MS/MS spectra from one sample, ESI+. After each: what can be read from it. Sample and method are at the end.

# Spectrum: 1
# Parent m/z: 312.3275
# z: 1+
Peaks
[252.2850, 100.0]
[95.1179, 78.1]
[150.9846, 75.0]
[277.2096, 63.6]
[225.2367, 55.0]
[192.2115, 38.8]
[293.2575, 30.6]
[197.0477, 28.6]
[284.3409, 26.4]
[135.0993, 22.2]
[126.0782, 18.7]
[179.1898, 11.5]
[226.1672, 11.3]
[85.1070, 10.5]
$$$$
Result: Tentative composition C20H42NO+. A better scan would help confirm this. Much of the strong signal is not assigned to this ion. Elutes at 8.8 min.

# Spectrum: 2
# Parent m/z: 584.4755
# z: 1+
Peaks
[133.0865, 100.0] C6H13O3+
[177.1129, 35.7] C8H17O4+
[117.0917, 13.8] C6H13O2+
[502.3373, 10.1]
[97.1022, 9.2] C7H13+
[330.3335, 6.1]
[521.7404, 5.1]
[446.4381, 5.0]
[557.3727, 4.8]
[405.2929, 4.7]
[539.1022, 4.6]
[192.1968, 4.6]
[182.9827, 4.6]
[197.2281, 4.6] C14H29+
[193.0147, 4.5]
[285.2814, 4.1]
[138.1034, 4.0]
[149.8726, 3.7]
$$$$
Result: [M+NH4]+ of C30H62O9; a weak lead is CCCCCCCCCCCCCCOCCOCCOCCOCCOCCOCCOCCOCCO or something close to it. Class: Organooxygen compounds. Elutes at 8.8 min.
Possible structures for C30H62O9 [M+NH4]+ (probability): CCCCCCCCCCCCCCOCCOCCOCCOCCOCCOCCOCCOCCO: 0.66; CCCCCCCCOCCOCCOCCOCCOCCOCCOCCOCCOCCCCCC: 0.05; CCCCCCCOCCOCCOCCOCCOCCOCCOCCOCCOCCCCCCC: 0.04; something else: 0.25

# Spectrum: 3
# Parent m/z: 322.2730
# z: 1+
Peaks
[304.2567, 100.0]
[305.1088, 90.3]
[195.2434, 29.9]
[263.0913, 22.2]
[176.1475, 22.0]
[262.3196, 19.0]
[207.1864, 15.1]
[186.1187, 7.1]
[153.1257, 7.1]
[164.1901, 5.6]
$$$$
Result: Ion formula C18H37NNaO2+; adduct and structure open. Another ion of the same compound would help confirm this. Much of the strong signal is not assigned to this ion. Elutes at 8.5 min.

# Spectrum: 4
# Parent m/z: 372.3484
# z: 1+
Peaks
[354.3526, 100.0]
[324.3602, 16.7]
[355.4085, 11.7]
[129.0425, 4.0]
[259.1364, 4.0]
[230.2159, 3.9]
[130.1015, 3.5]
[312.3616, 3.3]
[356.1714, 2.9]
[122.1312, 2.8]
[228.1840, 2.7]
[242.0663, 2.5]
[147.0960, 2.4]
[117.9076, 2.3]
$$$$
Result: Tentative composition C22H46NO3+. A better scan would help confirm this. Much of the strong signal is not assigned to this ion. Elutes at 8.8 min.

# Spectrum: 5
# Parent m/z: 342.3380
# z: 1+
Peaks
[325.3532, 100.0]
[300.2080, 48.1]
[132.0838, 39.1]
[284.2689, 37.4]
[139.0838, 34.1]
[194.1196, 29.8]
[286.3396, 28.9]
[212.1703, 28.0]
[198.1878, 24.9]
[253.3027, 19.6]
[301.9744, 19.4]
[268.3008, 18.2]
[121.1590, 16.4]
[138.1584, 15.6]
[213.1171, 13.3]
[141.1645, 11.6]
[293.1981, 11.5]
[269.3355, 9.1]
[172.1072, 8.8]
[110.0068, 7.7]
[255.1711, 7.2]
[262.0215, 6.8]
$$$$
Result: Tentative composition C21H44NO2+. Much of the strong signal is not assigned to this ion. Elutes at 8.9 min.

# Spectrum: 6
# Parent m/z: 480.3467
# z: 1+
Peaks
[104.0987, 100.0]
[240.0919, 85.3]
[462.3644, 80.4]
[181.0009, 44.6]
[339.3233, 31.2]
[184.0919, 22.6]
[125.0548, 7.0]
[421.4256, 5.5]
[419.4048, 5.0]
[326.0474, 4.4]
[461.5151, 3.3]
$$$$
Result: Tentative composition C24H51NO6P+. Much of the strong signal is not assigned to this ion. Elutes at 8.3 min.

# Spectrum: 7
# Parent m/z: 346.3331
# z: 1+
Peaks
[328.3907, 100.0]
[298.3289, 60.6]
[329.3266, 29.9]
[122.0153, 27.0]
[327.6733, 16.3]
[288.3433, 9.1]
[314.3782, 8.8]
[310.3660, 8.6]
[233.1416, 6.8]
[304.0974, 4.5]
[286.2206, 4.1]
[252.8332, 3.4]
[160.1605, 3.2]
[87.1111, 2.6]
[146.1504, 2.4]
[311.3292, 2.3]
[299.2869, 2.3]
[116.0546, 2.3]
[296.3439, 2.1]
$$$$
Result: Tentative composition C20H44NO3+. Elutes at 8.9 min.

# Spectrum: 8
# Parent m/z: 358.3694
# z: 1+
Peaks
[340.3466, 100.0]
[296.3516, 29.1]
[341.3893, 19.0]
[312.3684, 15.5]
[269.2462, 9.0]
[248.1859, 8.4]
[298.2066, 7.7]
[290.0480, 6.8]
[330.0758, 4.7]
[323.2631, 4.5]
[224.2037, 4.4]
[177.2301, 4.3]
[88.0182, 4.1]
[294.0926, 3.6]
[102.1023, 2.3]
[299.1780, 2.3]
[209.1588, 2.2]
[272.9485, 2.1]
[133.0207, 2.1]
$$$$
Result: Tentative composition C22H48NO2+. Much of the strong signal is not assigned to this ion. Elutes at 8.6 min.

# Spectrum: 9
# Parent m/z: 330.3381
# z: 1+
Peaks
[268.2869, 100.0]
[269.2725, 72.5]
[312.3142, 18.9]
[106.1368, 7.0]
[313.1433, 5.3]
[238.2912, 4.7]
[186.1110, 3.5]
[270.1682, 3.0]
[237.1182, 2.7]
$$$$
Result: Tentative composition C20H44NO2+. Much of the strong signal is not assigned to this ion. Elutes at 8.4 min.

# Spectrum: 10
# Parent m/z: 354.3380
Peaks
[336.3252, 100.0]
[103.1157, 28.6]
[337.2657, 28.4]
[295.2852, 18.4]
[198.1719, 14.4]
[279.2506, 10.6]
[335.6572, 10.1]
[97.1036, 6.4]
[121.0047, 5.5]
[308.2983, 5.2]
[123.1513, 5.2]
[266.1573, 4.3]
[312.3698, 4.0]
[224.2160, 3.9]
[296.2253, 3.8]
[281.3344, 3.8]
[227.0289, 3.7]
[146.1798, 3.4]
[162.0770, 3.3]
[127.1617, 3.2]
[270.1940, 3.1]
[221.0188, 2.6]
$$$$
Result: Tentative composition C22H44NO2+. A better scan would help confirm this. Elutes at 8.7 min.

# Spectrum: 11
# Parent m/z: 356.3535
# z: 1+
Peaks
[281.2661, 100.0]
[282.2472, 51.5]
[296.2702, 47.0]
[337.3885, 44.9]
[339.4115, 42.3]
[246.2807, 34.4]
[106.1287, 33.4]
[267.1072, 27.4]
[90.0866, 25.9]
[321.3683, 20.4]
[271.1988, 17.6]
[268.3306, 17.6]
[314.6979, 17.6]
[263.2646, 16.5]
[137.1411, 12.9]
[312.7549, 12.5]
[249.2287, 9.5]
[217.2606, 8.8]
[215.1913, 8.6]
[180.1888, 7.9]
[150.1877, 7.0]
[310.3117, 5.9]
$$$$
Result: Tentative composition C22H46NO2+. Much of the strong signal is not assigned to this ion. Elutes at 8.8 min.

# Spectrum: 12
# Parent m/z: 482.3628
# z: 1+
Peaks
[104.1075, 100.0] C5H14NO+
[482.3631, 47.8] precursor
[184.0742, 16.4] C5H15NO4P+
[125.0003, 3.0]
$$$$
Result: Probably LPC O-16:0, C24H52NO6P, as [M+H]+. Elutes at 8.4 min.

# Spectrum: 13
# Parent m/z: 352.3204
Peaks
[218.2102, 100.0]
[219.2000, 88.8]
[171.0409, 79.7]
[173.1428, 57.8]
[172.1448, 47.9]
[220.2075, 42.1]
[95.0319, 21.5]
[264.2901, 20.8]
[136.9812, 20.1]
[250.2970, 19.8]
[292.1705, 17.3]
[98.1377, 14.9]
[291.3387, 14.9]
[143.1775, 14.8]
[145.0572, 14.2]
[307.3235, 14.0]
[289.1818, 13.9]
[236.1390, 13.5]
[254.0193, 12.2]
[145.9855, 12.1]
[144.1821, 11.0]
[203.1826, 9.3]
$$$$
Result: Tentative composition C20H43NNaO2+. Another ion of the same compound would help confirm this. Much of the strong signal is not assigned to this ion. Elutes at 9.0 min.

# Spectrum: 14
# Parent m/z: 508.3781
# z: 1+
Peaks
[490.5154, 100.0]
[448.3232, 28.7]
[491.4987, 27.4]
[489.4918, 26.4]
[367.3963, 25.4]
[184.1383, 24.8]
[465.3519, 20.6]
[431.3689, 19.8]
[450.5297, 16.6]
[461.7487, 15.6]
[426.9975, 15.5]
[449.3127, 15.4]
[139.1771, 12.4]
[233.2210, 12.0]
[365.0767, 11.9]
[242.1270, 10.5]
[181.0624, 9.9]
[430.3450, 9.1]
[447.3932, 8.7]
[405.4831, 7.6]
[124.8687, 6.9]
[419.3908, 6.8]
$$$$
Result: Tentative composition C26H55NO6P+. Much of the strong signal is not assigned to this ion. Elutes at 8.6 min.

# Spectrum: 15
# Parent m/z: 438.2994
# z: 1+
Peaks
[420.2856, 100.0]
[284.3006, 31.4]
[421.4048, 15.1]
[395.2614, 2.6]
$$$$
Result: Ion formula C21H45NO6P+; adduct and structure open. A better scan would help confirm this. Elutes at 8.7 min.

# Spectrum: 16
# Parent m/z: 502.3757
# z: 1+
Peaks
[133.0865, 100.0]
[291.2329, 73.7]
[165.0922, 48.3] C10H13O2+
[359.2084, 47.2] C18H31O7+
[247.2073, 40.6] C17H27O+
[209.1178, 32.3] C12H17O3+
[121.0654, 31.9] C8H9O+
[177.1131, 22.9]
[147.0826, 13.6]
[264.2724, 11.0]
[441.2110, 10.8]
[271.1567, 10.7]
[324.0297, 9.8]
[459.2160, 6.9]
[194.8176, 6.8]
[204.8469, 6.7]
[128.8665, 6.6]
[174.7959, 6.3]
[282.9723, 6.2]
[149.0971, 6.1] C10H13O+
[206.2437, 6.0]
[297.7547, 5.9]
$$$$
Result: [M+NH4]+ of C27H48O7; a weak lead is CCCCCCCCCc1ccc(OCCOCCOCCOCCOCCOCCO)cc1 or something close to it. Elutes at 8.8 min.
Possible structures for C27H48O7 [M+NH4]+ (probability): CCCCCCCCCc1ccc(OCCOCCOCCOCCOCCOCCO)cc1: 0.37; CCCCCCC(C)(C)c1ccc(OCCOCCOCCOCCOCCOCCO)cc1: 0.29; CCC(C)CCC(CC)c1ccc(OCCOCCOCCOCCOCCOCCO)cc1: 0.04; something else: 0.30

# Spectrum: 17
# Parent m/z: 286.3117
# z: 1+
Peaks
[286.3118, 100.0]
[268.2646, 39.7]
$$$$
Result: Tentative composition C18H40NO+. A better scan would help confirm this. Elutes at 9.0 min.

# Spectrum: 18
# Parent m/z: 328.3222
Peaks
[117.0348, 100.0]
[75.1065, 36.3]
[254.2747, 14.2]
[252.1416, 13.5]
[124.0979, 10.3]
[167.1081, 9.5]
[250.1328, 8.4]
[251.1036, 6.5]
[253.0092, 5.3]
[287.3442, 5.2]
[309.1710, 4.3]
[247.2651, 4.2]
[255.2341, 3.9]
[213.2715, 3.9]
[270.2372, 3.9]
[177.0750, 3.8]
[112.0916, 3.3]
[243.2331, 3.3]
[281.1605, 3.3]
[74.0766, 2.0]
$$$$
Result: Ion formula C20H42NO2+; adduct and structure open. Elutes at 8.7 min.

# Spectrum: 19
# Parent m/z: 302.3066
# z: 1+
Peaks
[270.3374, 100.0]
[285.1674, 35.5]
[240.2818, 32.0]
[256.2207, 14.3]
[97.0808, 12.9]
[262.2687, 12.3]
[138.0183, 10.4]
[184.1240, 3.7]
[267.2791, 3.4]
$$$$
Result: Ion formula C18H40NO2+; adduct and structure open. Much of the strong signal is not assigned to this ion. Elutes at 8.4 min.

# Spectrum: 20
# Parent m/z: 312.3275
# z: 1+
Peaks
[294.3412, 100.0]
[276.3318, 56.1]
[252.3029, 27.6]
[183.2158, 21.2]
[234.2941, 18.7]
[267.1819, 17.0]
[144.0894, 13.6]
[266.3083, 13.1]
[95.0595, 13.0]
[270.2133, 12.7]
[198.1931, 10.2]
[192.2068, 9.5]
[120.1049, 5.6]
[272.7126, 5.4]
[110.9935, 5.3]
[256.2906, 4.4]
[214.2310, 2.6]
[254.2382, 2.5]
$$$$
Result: Tentative composition C20H42NO+. A better scan would help confirm this. Much of the strong signal is not assigned to this ion. Elutes at 8.5 min.

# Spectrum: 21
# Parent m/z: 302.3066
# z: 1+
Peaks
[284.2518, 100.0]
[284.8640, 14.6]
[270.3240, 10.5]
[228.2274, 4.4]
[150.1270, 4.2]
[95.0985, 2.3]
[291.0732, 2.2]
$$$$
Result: Ion formula C18H40NO2+; adduct and structure open. Much of the strong signal is not assigned to this ion. Elutes at 8.9 min.

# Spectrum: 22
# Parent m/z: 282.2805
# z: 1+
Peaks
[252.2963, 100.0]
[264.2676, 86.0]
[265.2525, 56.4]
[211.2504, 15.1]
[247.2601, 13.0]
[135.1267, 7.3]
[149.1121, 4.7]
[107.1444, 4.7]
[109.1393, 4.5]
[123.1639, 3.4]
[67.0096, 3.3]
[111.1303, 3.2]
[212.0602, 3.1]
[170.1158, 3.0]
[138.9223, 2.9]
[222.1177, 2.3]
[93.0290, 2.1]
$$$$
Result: Tentative composition C18H36NO+. Elutes at 8.5 min.

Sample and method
Sample origin: Homo sapiens
MS platform: LTQ Orbitrap Velos
Preparation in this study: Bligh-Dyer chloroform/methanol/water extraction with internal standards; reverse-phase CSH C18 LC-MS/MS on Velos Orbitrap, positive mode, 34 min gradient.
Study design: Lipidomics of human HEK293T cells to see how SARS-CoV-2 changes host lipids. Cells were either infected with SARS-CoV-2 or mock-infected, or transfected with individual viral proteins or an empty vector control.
Strain: HEK293T
Material: cells
Time: 48 h
Treatment: viral protein NSP6 plasmid
Dataset: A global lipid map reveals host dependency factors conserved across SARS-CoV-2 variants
